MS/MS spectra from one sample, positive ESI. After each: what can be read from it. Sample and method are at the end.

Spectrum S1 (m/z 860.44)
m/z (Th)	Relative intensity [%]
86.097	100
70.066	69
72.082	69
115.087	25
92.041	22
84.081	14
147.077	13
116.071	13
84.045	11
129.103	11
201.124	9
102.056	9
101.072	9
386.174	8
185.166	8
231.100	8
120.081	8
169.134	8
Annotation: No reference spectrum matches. No formula scored well. Fragments with one fitting formula: 147.077 C5H11N2O3+, 116.071 C5H10NO2+, 115.087 C5H11N2O+, 86.097 C5H12N+, 84.081 C5H10N+, 84.045 C4H6NO+, 72.082 C4H10N+, 70.066 C4H8N+. Often a marker: 86.097 (leucine or isoleucine immonium), 70.066 (proline immonium); isomers are possible. Retention time: 7.0 min.

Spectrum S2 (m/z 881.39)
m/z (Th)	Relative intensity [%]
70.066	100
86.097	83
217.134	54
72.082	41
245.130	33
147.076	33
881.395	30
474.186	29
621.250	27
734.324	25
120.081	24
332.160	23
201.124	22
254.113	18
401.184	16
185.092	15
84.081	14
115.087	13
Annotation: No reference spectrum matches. No formula scored well. Fragments with one fitting formula: 147.076 C5H11N2O3+, 115.087 C5H11N2O+, 86.097 C5H12N+, 84.081 C5H10N+, 72.082 C4H10N+, 70.066 C4H8N+. Often a marker: 86.097 (leucine or isoleucine immonium), 70.066 (proline immonium); isomers are possible. Retention time: 7.1 min.

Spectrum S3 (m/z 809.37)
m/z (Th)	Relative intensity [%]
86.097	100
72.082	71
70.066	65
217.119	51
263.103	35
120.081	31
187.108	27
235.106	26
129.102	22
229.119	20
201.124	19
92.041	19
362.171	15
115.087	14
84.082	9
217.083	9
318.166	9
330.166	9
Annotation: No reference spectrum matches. No formula scored well. Fragments with one fitting formula: 129.102 C6H13N2O+, 115.087 C5H11N2O+, 86.097 C5H12N+, 84.082 C5H10N+, 72.082 C4H10N+, 70.066 C4H8N+. Often a marker: 86.097 (leucine or isoleucine immonium), 70.066 (proline immonium); isomers are possible. Retention time: 7.1 min.

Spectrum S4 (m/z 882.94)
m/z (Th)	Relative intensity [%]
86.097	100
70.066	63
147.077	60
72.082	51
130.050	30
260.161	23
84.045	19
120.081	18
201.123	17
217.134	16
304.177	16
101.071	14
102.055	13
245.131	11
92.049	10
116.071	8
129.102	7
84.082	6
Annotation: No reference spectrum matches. No formula scored well. Fragments with one fitting formula: 147.077 C5H11N2O3+, 130.050 C5H8NO3+, 102.055 C4H8NO2+, 101.071 C4H9N2O+, 86.097 C5H12N+, 84.045 C4H6NO+, 72.082 C4H10N+, 70.066 C4H8N+. Often a marker: 86.097 (leucine or isoleucine immonium), 84.045 (glutamate or glutamine fragment), 70.066 (proline immonium); isomers are possible. Retention time: 7.1 min.

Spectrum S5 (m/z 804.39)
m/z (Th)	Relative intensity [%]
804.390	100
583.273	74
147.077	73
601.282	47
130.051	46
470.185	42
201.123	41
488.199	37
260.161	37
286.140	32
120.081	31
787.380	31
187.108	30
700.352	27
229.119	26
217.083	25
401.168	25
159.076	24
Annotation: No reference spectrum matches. No formula scored well. Fragments with one fitting formula: 159.076 C6H11N2O3+, 147.077 C5H11N2O3+, 130.051 C5H8NO3+. Retention time: 7.1 min.

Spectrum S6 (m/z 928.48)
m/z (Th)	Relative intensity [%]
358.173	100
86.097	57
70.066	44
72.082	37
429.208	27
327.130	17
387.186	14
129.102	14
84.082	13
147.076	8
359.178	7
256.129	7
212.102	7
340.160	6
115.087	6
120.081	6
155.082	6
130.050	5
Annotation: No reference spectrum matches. No formula scored well. Fragments with one fitting formula: 155.082 C7H11N2O2+, 147.076 C5H11N2O3+, 129.102 C6H13N2O+, 115.087 C5H11N2O+, 86.097 C5H12N+, 84.082 C5H10N+, 72.082 C4H10N+, 70.066 C4H8N+. Often a marker: 86.097 (leucine or isoleucine immonium), 70.066 (proline immonium); isomers are possible. Retention time: 7.1 min.

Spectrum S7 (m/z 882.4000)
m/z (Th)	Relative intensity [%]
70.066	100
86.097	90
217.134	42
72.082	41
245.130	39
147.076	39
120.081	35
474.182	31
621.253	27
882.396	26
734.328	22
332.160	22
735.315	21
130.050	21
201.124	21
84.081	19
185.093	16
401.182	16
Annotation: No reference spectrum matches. No formula scored well. Fragments with one fitting formula: 147.076 C5H11N2O3+, 130.050 C5H8NO3+, 86.097 C5H12N+, 84.081 C5H10N+, 72.082 C4H10N+, 70.066 C4H8N+. Often a marker: 86.097 (leucine or isoleucine immonium), 84.081 (lysine or pipecolate immonium), 70.066 (proline immonium); isomers are possible. Retention time: 7.2 min.

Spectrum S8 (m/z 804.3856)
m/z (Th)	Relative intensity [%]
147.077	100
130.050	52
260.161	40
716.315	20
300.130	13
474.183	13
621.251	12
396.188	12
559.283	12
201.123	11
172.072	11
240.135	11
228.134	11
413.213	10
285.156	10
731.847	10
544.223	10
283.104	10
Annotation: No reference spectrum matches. No formula scored well. Fragments with one fitting formula: 172.072 C6H10N3O3+, 147.077 C5H11N2O3+, 130.050 C5H8NO3+. Retention time: 7.2 min.

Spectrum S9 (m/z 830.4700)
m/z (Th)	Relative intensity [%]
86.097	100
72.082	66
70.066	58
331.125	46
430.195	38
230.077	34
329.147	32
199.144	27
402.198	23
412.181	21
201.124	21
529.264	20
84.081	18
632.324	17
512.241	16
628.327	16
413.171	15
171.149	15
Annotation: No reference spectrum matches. No formula scored well. Fragments with one fitting formula: 86.097 C5H12N+, 84.081 C5H10N+, 72.082 C4H10N+, 70.066 C4H8N+. Often a marker: 86.097 (leucine or isoleucine immonium), 84.081 (lysine or pipecolate immonium), 70.066 (proline immonium); isomers are possible. Retention time: 7.2 min.

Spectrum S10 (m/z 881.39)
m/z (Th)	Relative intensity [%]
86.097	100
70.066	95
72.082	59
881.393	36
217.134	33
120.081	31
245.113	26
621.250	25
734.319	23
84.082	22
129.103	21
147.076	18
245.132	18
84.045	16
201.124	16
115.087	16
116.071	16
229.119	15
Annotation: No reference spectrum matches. No formula scored well. Fragments with one fitting formula: 147.076 C5H11N2O3+, 129.103 C6H13N2O+, 115.087 C5H11N2O+, 86.097 C5H12N+, 84.082 C5H10N+, 84.045 C4H6NO+, 72.082 C4H10N+, 70.066 C4H8N+. Often a marker: 86.097 (leucine or isoleucine immonium), 84.082 (lysine or pipecolate immonium), 84.045 (glutamate or glutamine fragment); isomers are possible. Retention time: 7.3 min.

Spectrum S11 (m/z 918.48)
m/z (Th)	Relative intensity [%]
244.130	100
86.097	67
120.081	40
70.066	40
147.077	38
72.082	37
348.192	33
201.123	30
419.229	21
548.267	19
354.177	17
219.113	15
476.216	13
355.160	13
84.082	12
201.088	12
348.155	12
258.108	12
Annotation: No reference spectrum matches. No formula scored well. Fragments with one fitting formula: 147.077 C5H11N2O3+, 86.097 C5H12N+, 84.082 C5H10N+, 72.082 C4H10N+, 70.066 C4H8N+. Often a marker: 86.097 (leucine or isoleucine immonium), 70.066 (proline immonium); isomers are possible. Retention time: 7.3 min.

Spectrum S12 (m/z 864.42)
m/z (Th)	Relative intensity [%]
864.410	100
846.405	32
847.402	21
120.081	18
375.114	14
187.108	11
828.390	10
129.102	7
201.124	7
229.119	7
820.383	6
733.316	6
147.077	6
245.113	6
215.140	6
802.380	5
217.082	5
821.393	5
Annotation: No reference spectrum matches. No formula scored well. Fragments with one fitting formula: 147.077 C5H11N2O3+. Retention time: 7.4 min.

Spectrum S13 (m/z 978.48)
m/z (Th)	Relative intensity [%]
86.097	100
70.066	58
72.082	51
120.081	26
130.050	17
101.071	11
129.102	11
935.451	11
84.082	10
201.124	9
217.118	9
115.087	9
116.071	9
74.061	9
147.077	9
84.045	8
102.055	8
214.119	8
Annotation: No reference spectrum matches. No formula scored well. Fragments with one fitting formula: 130.050 C5H8NO3+, 129.102 C6H13N2O+, 115.087 C5H11N2O+, 101.071 C4H9N2O+, 86.097 C5H12N+, 84.082 C5H10N+, 72.082 C4H10N+, 70.066 C4H8N+. Often a marker: 86.097 (leucine or isoleucine immonium), 70.066 (proline immonium); isomers are possible. Retention time: 7.4 min.

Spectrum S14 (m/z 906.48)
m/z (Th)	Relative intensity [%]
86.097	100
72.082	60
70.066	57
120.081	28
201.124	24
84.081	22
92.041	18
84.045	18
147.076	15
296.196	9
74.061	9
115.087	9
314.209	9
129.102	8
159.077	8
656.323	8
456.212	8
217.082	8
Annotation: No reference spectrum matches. No formula scored well. Fragments with one fitting formula: 147.076 C5H11N2O3+, 115.087 C5H11N2O+, 86.097 C5H12N+, 84.081 C5H10N+, 84.045 C4H6NO+, 74.061 C3H8NO+, 72.082 C4H10N+, 70.066 C4H8N+. Often a marker: 86.097 (leucine or isoleucine immonium), 84.081 (lysine or pipecolate immonium), 84.045 (glutamate or glutamine fragment); isomers are possible. Retention time: 7.4 min.

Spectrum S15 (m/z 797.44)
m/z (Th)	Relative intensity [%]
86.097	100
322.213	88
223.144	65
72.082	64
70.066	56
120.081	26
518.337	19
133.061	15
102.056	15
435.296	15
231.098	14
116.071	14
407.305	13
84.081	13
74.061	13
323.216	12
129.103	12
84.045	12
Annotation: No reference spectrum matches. No formula scored well. Fragments with one fitting formula: 129.103 C6H13N2O+, 116.071 C5H10NO2+, 102.056 C4H8NO2+, 86.097 C5H12N+, 84.081 C5H10N+, 74.061 C3H8NO+, 72.082 C4H10N+, 70.066 C4H8N+. Often a marker: 86.097 (leucine or isoleucine immonium), 70.066 (proline immonium); isomers are possible. Retention time: 7.4 min.

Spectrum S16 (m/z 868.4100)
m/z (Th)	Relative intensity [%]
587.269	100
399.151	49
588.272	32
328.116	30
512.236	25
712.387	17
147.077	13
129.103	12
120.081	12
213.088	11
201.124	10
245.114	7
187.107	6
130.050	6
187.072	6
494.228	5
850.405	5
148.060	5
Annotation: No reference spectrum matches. No formula scored well. Fragments with one fitting formula: 147.077 C5H11N2O3+, 130.050 C5H8NO3+, 129.103 C6H13N2O+. Retention time: 7.4 min.

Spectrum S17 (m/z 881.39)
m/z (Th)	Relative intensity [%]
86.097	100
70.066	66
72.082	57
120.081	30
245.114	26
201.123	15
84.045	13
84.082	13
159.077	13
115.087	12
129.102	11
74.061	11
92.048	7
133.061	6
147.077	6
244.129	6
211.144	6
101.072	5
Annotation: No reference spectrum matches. No formula scored well. Fragments with one fitting formula: 159.077 C6H11N2O3+, 129.102 C6H13N2O+, 115.087 C5H11N2O+, 86.097 C5H12N+, 84.082 C5H10N+, 84.045 C4H6NO+, 72.082 C4H10N+, 70.066 C4H8N+. Often a marker: 86.097 (leucine or isoleucine immonium), 70.066 (proline immonium); isomers are possible. Retention time: 7.4 min.

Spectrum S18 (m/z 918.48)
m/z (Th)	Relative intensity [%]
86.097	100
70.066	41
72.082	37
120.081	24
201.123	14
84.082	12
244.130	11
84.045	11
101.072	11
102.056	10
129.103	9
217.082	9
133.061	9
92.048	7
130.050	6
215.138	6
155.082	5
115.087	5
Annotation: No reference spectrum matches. No formula scored well. Fragments with one fitting formula: 129.103 C6H13N2O+, 102.056 C4H8NO2+, 101.072 C4H9N2O+, 86.097 C5H12N+, 84.082 C5H10N+, 84.045 C4H6NO+, 72.082 C4H10N+, 70.066 C4H8N+. Often a marker: 86.097 (leucine or isoleucine immonium), 70.066 (proline immonium); isomers are possible. Retention time: 7.5 min.

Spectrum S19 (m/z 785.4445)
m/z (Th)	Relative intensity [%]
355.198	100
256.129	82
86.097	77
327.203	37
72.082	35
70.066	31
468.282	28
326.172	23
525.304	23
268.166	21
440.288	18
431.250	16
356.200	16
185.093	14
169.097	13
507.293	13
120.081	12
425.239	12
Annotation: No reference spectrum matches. No formula scored well. Fragments with one fitting formula: 86.097 C5H12N+, 72.082 C4H10N+, 70.066 C4H8N+. Often a marker: 86.097 (leucine or isoleucine immonium), 70.066 (proline immonium); isomers are possible. Retention time: 7.5 min.

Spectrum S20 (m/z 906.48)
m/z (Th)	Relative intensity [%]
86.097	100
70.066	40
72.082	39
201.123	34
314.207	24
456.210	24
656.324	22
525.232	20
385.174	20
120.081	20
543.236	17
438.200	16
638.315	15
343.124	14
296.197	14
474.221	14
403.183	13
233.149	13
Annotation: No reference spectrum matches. No formula scored well. Fragments with one fitting formula: 86.097 C5H12N+, 72.082 C4H10N+, 70.066 C4H8N+. Often a marker: 86.097 (leucine or isoleucine immonium), 70.066 (proline immonium); isomers are possible. Retention time: 7.6 min.

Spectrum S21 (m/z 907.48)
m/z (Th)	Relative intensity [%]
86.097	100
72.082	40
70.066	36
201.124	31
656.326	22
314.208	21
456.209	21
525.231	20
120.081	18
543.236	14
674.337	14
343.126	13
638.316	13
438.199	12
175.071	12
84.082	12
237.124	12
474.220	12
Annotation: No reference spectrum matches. No formula scored well. Fragments with one fitting formula: 86.097 C5H12N+, 84.082 C5H10N+, 72.082 C4H10N+, 70.066 C4H8N+. Often a marker: 86.097 (leucine or isoleucine immonium), 70.066 (proline immonium); isomers are possible. Retention time: 7.6 min.

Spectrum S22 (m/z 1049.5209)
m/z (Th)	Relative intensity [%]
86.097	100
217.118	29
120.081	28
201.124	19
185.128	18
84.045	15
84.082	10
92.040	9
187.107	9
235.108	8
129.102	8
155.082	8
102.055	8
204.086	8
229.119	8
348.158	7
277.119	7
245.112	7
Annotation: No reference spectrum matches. No formula scored well. Fragments with one fitting formula: 102.055 C4H8NO2+, 86.097 C5H12N+, 84.082 C5H10N+. Often a marker: 86.097 (leucine or isoleucine immonium); isomers are possible. Retention time: 7.6 min.

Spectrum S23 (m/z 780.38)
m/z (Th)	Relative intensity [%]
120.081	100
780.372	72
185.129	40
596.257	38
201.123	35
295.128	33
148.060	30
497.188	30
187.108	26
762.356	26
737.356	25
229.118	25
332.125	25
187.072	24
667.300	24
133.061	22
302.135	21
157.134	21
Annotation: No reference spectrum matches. No formula scored well. Fragments with one fitting formula: 157.134 C8H17N2O+. Retention time: 7.6 min.

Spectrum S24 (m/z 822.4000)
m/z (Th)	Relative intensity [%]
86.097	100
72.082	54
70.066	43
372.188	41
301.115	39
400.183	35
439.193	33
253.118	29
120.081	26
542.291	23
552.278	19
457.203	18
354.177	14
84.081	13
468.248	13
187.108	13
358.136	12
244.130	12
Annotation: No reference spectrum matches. No formula scored well. Fragments with one fitting formula: 86.097 C5H12N+, 84.081 C5H10N+, 72.082 C4H10N+, 70.066 C4H8N+. Often a marker: 86.097 (leucine or isoleucine immonium), 70.066 (proline immonium); isomers are possible. Retention time: 7.6 min.

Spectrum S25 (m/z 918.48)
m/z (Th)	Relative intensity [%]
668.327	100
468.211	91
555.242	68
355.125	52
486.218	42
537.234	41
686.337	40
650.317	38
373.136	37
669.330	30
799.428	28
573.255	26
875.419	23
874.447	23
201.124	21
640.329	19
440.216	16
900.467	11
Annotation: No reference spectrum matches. No formula scored well. Retention time: 7.7 min.

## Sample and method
Species: Nostoc punctiforme
Mass spectrometer: Q Exactive
Study design: Nostoc punctiforme wild type and a pks2 knockout mutant were grown on nitrogen-replete (BG11) and nitrogen-free (BG110) agar. Colonies and surrounding agar were extracted to compare metabolite profiles between mutant and wild type.
Preparation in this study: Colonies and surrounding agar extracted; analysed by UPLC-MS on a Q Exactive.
Strain: ATCC 29133 (PCC 73102)
Genotype: wild type
Title: Nostoc punctiforme ATCC 29133
MassIVE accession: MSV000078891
